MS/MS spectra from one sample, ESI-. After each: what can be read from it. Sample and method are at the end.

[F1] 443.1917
# tall, over 50%
59.0137 [C2H3O2-] / 173.0453 [C7H9O5-] / 191.0560 [C7H11O6-] / 269.1392 [C14H21O5-] / 443.1923 [C21H31O10- precursor]
# medium, 15 to 50%
93.0345 [C6H5O-]
# short, up to 15%
57.0344 [C3H5O-] / 61.9883 / 71.0137 [C3H3O2-] / 72.9930 [C2HO3-] / 85.0295 [C4H5O2-] / 87.0088 [C3H3O3-] / 99.0453 [C5H7O2-] / 111.0449 [C6H7O2-] / 113.0241 [C5H5O3-] / 127.0399 [C6H7O3-] / 133.0301 / 135.0452 [C8H7O2-] / 149.0603 / 155.0351 [C7H7O4-] / 161.0245 [C9H5O3-] / 163.1128 [C11H15O-] / 165.1284 [C11H17O-] / 179.0347 [C9H7O4-] / 207.1389 [C13H19O2-] / 209.1181 [C12H17O3-] / 220.0616 / 225.1497 [C13H21O3-] / 251.1280 / 270.1435
Call: Tentative composition C21H31O10-. CE 27.5.

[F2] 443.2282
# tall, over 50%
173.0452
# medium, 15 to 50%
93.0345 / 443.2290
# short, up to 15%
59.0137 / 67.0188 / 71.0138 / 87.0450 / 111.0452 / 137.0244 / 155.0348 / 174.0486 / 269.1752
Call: By mass alone: 111.0452 C6H7O2-, 93.0345 C6H5O-, 87.0450 C4H7O2-. Possible markers: 93.0345 (phenolate). CE 27.5.

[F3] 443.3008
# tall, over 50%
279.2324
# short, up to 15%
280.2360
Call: C24H43O7-; most likely C24H44O7 as [M-H]-. No structure assigned. CE 27.5.

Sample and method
Organism listed for the study: Osmanthus fragrans
MS platform: Q Exactive
Study: Reference metabolome of Osmanthus fragrans, several tissues, redundant spectra removed
